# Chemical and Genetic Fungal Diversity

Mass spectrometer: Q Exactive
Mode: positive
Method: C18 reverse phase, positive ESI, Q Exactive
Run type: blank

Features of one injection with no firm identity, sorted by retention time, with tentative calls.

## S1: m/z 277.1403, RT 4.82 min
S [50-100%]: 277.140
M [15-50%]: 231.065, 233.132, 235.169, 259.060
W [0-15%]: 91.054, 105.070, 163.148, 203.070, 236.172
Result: Ion formula probably C14H22NaO4+. Another ion of the same compound would help confirm this.

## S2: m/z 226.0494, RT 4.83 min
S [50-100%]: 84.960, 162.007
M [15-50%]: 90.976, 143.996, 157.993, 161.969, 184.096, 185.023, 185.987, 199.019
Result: No formula scored well. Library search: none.

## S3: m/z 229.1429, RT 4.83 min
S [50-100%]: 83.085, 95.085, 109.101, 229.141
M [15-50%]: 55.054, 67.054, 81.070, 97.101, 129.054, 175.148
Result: Precursor loses C5H8O4 to 97.101, C6H10O4 to 83.085. Low-mass fragments fit 109.101 C8H13+, 95.085 C7H11+, 83.085 C6H11+. No formula scored well. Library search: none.

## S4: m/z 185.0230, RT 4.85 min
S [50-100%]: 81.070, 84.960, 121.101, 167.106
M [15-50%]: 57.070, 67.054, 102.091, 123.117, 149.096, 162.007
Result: Likely calcium adduct ion: CaC5H9N2O3+. A better scan would help confirm this. Confidence 0.91.

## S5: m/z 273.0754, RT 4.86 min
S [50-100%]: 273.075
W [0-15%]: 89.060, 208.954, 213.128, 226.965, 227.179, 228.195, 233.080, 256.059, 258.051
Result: Ion formula C15H13O5+; adduct and structure open. A better scan would help confirm this.

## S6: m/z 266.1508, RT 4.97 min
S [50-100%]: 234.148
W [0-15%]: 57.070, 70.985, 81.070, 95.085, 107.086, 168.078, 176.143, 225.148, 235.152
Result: Ion formula C13H25KNO2+; adduct and structure open. Another ion of the same compound would help confirm this. Some main peaks are unassigned, so the spectrum may be mixed.

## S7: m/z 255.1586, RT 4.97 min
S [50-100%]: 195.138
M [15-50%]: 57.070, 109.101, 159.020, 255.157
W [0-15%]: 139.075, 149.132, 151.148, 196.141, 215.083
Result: Precursor loses C2H4O2 to 195.138, C6H10O4 to 109.101. Likely formula C14H22O4 ([M+H]+, ion C14H23O4+). Confidence 0.78.

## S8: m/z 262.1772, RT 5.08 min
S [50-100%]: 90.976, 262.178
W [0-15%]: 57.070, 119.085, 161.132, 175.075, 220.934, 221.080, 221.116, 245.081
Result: Ion formula C14H25NNaO2+; adduct and structure open. Another ion of the same compound would help confirm this. Some main peaks are unassigned, so the spectrum may be mixed.

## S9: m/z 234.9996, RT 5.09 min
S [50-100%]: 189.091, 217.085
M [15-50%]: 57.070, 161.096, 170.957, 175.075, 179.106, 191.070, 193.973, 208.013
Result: No formula scored well. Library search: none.

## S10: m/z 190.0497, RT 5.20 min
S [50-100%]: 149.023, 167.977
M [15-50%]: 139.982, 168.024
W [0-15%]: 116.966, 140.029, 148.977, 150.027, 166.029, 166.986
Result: Ion formula probably C10H8NO3+. This spectrum alone may not be enough to confirm it. Some main peaks are unassigned, so the spectrum may be mixed.

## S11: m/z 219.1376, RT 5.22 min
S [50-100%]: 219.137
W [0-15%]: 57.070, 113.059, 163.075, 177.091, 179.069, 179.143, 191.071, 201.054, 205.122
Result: Precursor loses C3H6 to 177.091, C4H8 to 163.075. Ion formula C14H19O2+; adduct and structure open. Confidence 0.93.

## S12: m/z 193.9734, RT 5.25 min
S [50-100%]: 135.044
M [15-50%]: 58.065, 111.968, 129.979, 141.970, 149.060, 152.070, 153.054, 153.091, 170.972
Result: No formula scored well. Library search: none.

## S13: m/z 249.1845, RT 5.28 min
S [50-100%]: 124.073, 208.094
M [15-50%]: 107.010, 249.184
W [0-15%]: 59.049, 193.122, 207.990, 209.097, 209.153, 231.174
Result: Precursor loses C4H8 to 193.122. Ion formula C16H25O2+; adduct and structure open. A better scan would help confirm this. Some main peaks are unassigned, so the spectrum may be mixed.

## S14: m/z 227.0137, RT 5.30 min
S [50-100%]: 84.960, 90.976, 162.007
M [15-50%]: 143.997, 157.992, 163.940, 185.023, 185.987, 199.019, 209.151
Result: Precursor loses CO to 199.019. No formula scored well. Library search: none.

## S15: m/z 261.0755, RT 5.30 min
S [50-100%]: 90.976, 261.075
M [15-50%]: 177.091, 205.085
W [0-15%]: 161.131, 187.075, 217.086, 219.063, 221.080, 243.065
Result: Precursor loses H2O to 243.065, CO2 to 217.086. Ion formula C14H13O5+; adduct and structure open.

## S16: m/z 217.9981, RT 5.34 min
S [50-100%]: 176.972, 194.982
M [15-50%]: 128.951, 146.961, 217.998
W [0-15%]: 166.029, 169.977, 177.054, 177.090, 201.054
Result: Reads as inorganic or metal-containing ion. Confidence 0.80.

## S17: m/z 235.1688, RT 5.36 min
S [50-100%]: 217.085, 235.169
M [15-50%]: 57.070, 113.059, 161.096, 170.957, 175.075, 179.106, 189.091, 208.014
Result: Precursor loses C4H8 to 179.106. Ion formula C15H23O2+; adduct and structure open. A better scan would help confirm this.

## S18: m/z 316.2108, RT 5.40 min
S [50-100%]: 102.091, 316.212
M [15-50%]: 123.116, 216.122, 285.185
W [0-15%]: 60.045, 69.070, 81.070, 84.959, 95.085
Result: Ion formula probably C16H30NO5+. Confidence 0.51.
Possible structures for C16H29NO5 [M+H]+ (probability): COC(=O)CCC(=O)OCCN1C(C)(C)CC(O)CC1(C)C (0.44); other (0.56)

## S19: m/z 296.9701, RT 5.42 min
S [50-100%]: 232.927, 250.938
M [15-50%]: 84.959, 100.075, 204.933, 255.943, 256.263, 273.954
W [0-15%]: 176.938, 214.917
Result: Reads as inorganic or metal-containing ion. Confidence 0.80.

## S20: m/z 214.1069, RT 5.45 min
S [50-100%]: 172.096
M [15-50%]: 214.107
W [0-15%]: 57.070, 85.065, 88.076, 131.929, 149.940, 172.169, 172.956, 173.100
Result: Precursor loses C2H2O to 172.096. Likely formula C10H15NO4 ([M+H]+, ion C10H16NO4+). Confidence 0.86.

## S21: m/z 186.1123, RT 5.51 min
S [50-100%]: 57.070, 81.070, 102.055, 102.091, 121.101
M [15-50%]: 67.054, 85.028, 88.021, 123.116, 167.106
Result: Precursor loses C5H7NO3 to 57.070. Likely formula C9H15NO3 ([M+H]+, ion C9H16NO3+). Confidence 0.82.
Possible structures for C9H15NO3 [M+H]+ (probability): CC(=O)CC(=O)NC(=O)CC(C)C (in silico) (0.07); 2-methyl-N-(3-oxobutanoyl)butanamide, CCC(C)C(=O)NC(=O)CC(C)=O (0.06); N-(3-oxobutanoyl)pentanamide, CCCCC(=O)NC(=O)CC(C)=O (0.04); other (0.83)

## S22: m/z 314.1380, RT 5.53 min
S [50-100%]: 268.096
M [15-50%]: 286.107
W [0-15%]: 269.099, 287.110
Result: Precursor loses C2H4 to 286.107, C2H6O to 268.096. Tentatively Coumarin 314, CCOC(=O)c1cc2cc3c4c(c2oc1=O)CCCN4CCC3 (C18H19NO4, [M+H]+). Likely class: Coumarins and derivatives. Confidence 0.61.
Possible structures for C18H19NO4 [M+H]+ (probability): Coumarin 314, CCOC(=O)c1cc2cc3c4c(c2oc1=O)CCCN4CCC3 (0.61); other (0.39)

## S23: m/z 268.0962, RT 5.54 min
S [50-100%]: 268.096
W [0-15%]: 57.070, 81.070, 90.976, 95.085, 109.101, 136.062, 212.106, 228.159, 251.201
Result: Ion formula probably C16H14NO3+. A better scan would help confirm this.

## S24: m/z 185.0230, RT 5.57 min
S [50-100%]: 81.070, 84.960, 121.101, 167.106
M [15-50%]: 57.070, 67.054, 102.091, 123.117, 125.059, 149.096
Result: No formula scored well. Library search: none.

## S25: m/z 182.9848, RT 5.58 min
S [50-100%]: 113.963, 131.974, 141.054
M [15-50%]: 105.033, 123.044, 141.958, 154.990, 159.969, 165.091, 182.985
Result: Likely iron adduct ion: FeC5H7N2O2+. Confidence 0.65.

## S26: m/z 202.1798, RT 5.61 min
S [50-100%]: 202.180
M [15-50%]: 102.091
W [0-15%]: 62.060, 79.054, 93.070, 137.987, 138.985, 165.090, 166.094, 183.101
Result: Likely formula C11H23NO2 ([M+H]+, ion C11H24NO2+). Confidence 0.81.
Possible structures for C11H23NO2 [M+H]+ (probability): 4-Hydroxy-1-(2-hydroxyethyl)-2,2,6,6-tetramethylpiperidine, CC1(C)CC(O)CC(C)(C)N1CCO (0.40); other (0.60)

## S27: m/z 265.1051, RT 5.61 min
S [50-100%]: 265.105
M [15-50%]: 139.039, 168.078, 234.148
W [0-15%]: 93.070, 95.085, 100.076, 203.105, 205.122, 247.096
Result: Ion formula probably C14H17O5+. A better scan would help confirm this. Confidence 0.62.
Possible structures for C14H16O5 [M+H]+ (probability): COc1cc(C(C)C2OC(=O)C=C2C)oc(=O)c1C (0.16); other (0.84)

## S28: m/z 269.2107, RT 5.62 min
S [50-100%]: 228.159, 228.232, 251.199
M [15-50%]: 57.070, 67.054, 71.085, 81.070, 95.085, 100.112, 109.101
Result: Precursor loses H2O to 251.199. Ion formula probably C16H29O3+. Confidence 0.80.

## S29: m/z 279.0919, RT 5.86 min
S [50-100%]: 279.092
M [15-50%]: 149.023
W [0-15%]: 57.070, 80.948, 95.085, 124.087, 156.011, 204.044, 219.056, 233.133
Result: Ion formula C18H16OP+; adduct and structure open. A better scan would help confirm this.

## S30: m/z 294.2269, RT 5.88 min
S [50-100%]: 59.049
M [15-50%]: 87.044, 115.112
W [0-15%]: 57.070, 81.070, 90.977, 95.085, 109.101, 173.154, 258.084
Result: Likely formula C14H28O5 ([M+NH4]+, ion C14H32NO5+). Confidence 0.81.
